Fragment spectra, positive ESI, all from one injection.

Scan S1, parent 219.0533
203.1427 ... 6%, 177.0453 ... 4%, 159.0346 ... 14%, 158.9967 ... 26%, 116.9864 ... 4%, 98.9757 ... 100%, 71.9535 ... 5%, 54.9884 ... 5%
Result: Reads as metal adduct ion. Confidence 0.60. RT = 1.3 min

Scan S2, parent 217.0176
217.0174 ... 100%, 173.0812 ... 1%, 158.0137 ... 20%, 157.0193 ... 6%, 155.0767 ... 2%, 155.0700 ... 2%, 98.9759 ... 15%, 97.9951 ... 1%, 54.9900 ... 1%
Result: Likely iron adduct ion: FeC10H11NO+. Confidence 0.55. RT = 1.3 min

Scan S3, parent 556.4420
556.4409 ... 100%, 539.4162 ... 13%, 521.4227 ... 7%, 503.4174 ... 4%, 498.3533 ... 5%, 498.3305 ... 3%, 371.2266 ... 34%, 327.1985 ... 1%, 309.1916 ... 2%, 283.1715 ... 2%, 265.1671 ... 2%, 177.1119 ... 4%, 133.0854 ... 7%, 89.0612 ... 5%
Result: [M+NH4]+ of C28H58O9; a weak lead is Octaethylene glycol monododecyl ether, CCCCCCCCCCCCOCCOCCOCCOCCOCCOCCOCCOCCO or something close to it. Confidence 0.59. RT = 1.8 min.
Annotated peaks: 133.0854 C6H13O3+; 177.1119 C8H17O4+; 371.2266 C16H35O9+ loss of C12H27N; 539.4162 C28H59O9+ loss of NH3; 556.4409 precursor
Chance of each structure for C28H58O9 [M+NH4]+: Octaethylene glycol monododecyl ether, CCCCCCCCCCCCOCCOCCOCCOCCOCCOCCOCCOCCO 59%; CCCCCCCCCCC(C)OCCOCCOCCOCCOCCOCCOCCOCCO (in silico) 3%; other 38%

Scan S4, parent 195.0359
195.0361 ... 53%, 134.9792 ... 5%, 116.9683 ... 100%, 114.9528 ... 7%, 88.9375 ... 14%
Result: Reads as inorganic or metal-containing ion. Confidence 0.80. RT = 1.3 min

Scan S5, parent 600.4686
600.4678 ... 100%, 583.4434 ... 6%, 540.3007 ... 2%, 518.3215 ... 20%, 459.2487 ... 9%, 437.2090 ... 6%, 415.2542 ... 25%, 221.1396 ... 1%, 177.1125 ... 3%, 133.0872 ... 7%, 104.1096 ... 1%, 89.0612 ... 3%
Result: Tentative composition C30H66NO10+. The call may need more than this one scan. RT = 1.7 min

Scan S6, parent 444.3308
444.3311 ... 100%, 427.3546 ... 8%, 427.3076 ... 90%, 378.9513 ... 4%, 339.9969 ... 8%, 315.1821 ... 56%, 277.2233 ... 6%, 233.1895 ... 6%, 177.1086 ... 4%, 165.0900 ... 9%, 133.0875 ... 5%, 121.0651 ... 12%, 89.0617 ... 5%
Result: Tentative composition C24H46NO6+. This scan alone may not settle the call. Confidence 0.61. RT = 1.3 min.
Annotated peaks: 121.0651 C8H9O+; 233.1895 C16H25O+; 315.1821 C16H27O6+ loss of C8H19N; 427.3076 C24H43O6+ loss of NH3; 444.3311 precursor
Chance of each structure for C24H42O6 [M+NH4]+: CC(C)(C)CC(C)(C)c1ccc(OCCOCCOCCOCCOCCO)cc1 41%; other 59%

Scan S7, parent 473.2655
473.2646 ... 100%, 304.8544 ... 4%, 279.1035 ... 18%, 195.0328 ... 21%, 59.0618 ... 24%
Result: Tentative composition C22H43NaO7P+. This ion alone may not settle the call. RT = 1.0 min

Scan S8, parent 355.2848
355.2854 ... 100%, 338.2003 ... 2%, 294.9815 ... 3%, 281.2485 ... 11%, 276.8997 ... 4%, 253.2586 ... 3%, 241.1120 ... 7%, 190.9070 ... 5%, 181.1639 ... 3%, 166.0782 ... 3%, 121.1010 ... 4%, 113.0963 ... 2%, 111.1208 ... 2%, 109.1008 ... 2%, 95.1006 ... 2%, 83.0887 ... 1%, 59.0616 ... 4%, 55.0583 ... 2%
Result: Tentative composition C21H39O4+. RT = 1.4 min

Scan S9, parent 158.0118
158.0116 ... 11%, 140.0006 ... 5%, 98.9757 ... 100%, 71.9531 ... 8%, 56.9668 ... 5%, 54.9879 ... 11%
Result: Reads as inorganic or metal-containing ion. Confidence 0.80. RT = 1.0 min

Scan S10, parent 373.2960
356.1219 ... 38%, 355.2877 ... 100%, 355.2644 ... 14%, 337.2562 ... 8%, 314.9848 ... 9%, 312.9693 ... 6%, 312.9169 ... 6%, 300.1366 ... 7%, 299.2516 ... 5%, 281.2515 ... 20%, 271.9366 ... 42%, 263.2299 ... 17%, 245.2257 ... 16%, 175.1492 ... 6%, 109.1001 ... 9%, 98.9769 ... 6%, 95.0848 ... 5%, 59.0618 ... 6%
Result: Ion formula C21H41O5+; adduct and structure open. This scan alone may not settle the call. RT = 1.4 min

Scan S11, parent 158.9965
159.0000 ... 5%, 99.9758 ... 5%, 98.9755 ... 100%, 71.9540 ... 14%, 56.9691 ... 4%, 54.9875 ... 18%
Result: Reads as inorganic or metal-containing ion. Confidence 0.80. RT = 1.0 min

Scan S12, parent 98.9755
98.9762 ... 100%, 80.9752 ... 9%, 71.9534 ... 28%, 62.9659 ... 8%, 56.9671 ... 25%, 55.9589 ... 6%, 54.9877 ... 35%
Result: Reads as inorganic or metal-containing ion. Confidence 0.80. RT = 1.1 min

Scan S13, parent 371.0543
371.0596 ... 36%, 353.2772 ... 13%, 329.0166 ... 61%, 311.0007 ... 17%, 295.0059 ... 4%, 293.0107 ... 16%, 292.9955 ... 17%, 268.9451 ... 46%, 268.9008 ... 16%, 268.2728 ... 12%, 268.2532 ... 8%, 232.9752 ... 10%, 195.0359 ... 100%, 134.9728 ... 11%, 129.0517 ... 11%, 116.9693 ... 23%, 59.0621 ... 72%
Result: Reads as metal adduct ion. This scan alone may not settle the call. Confidence 0.76. RT = 1.3 min

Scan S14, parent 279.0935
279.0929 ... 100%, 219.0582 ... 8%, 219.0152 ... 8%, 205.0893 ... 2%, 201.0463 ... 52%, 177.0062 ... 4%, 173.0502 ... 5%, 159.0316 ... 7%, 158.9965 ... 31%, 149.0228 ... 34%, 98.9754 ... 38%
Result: [M+H]+ of C18H15OP: Triphenylphosphine oxide, O=P(c1ccccc1)(c1ccccc1)c1ccccc1, or an isomer much like it. RT = 1.0 min

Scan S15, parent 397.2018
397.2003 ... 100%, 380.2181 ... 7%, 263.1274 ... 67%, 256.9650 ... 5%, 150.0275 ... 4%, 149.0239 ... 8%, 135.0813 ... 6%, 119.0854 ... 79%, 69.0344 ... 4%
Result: Ion formula C24H29O5+; adduct and structure open. Confidence 0.94. RT = 1.2 min.
Annotated peaks: 69.0344 C4H5O+; 119.0854 C9H11+; 135.0813 C9H11O+; 149.0239 C8H5O3+; 263.1274 C15H19O4+ loss of C9H10O; 397.2003 precursor
Chance of each structure for C24H30O6 [M+H-H2O]+: Dimethyldibenzylidene sorbitol, Cc1ccc(C2OC3COC(c4ccc(C)c(C)c4)OC3C(C(O)CO)O2)cc1C 21%; Cc1ccc(C)c(C2OC3COC(c4cc(C)ccc4C)OC3C(C(O)CO)O2)c1 4%; other 75%

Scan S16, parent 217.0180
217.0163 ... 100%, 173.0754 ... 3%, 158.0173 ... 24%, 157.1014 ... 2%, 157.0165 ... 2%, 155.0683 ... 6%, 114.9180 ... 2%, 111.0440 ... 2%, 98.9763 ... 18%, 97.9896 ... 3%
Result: Likely iron adduct ion: FeC10H11NO+. Confidence 0.55. RT = 1.0 min

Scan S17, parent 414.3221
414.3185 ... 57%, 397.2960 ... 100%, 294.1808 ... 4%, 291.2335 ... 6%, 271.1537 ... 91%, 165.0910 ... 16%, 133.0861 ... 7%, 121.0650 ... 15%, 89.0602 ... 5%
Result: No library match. Candidate ion formulas, none certain: C23H44NO5+ 0.89. Under C23H44NO5+: main product ions: 397.2960 C23H41O5+, 271.1537 C14H23O5+, 165.0910 C10H13O2+, 121.0650 C8H9O+. Mass differences fit NH3 to 397.2960. RT = 1.7 min

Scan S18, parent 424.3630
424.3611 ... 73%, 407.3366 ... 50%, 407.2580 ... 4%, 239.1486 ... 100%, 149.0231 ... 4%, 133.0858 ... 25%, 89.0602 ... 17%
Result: Likely Laureth-5, CCCCCCCCCCCCOCCOCCOCCOCCOCCO or a close isomer (C22H46O6, [M+NH4]+). Confidence 0.78. RT = 1.9 min.
Annotated peaks: 239.1486 C10H23O6+ loss of C12H27N; 407.3366 C22H47O6+ loss of NH3; 424.3611 precursor
Chance of each structure for C22H46O6 [M+NH4]+: Laureth-5, CCCCCCCCCCCCOCCOCCOCCOCCOCCO 78%; CCCCCCCCCCC(C)OCCOCCOCCOCCOCCO 4%; other 18%

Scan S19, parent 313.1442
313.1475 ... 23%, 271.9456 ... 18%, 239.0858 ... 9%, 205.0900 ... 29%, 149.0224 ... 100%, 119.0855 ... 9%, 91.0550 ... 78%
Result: Ion formula C19H21O4+; adduct and structure open. This scan alone may not settle the call. RT = 1.0 min

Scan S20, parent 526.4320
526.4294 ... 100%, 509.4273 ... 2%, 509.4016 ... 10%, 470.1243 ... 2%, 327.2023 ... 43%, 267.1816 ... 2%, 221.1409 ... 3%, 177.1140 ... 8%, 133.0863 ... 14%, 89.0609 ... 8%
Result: Tentative composition C27H60NO8+. The call may need more than this one scan. Confidence 0.54. RT = 1.1 min.
Annotated peaks: 267.1816 C12H27O6+; 327.2023 C14H31O8+ loss of C13H29N; 526.4294 precursor

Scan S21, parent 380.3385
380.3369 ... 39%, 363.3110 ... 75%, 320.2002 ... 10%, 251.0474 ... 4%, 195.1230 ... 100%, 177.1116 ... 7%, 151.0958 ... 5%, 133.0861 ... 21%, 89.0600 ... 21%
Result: Likely 3,6,9,12-Tetraoxatetracosan-1-ol, CCCCCCCCCCCCOCCOCCOCCOCCO or a close isomer (C20H42O5, [M+NH4]+). Confidence 0.78. RT = 2.0 min.
Annotated peaks: 151.0958 C6H15O4+; 195.1230 C8H19O5+ loss of C12H27N; 363.3110 C20H43O5+ loss of NH3; 380.3369 precursor
Chance of each structure for C20H42O5 [M+NH4]+: 3,6,9,12-Tetraoxatetracosan-1-ol, CCCCCCCCCCCCOCCOCCOCCOCCO 78%; 2-[2-[2-[2-(3-methylundecoxy)ethoxy]ethoxy]ethoxy]ethanol, CCCCCCCCC(C)CCOCCOCCOCCOCCO 4%; other 18%

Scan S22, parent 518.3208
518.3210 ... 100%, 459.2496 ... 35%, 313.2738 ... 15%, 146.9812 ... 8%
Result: A weak lead: LPC 16:0, C24H50NO7P, [M+Na]+. Confidence 0.64. RT = 1.7 min.
Annotated peaks: 146.9812 C2H5NaO4P+; 313.2738 C19H37O3+; 459.2496 C21H41NaO7P+ loss of C3H9N; 518.3210 precursor

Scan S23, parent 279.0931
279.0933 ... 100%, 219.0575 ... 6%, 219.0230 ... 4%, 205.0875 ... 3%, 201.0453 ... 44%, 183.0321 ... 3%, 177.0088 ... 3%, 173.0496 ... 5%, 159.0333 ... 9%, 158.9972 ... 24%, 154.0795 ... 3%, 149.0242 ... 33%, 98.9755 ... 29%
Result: Ion formula C18H16OP+; adduct and structure open. RT = 1.9 min

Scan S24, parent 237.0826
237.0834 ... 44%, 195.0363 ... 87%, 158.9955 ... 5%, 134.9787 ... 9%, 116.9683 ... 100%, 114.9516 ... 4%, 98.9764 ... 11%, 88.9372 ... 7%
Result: Likely calcium adduct ion: CaC8H21O3S+. Confidence 0.93. RT = 1.2 min

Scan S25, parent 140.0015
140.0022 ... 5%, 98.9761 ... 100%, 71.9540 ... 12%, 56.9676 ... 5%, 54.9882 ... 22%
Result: Reads as inorganic or metal-containing ion. Confidence 0.80. RT = 1.3 min

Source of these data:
Organism: Homo sapiens
Study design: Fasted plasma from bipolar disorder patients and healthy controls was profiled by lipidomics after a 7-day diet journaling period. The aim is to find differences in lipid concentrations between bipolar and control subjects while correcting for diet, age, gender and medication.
This injection: method: positive mode QTOF; material: fasted plasma; clinical group: bipolar disorder (type I)
Study: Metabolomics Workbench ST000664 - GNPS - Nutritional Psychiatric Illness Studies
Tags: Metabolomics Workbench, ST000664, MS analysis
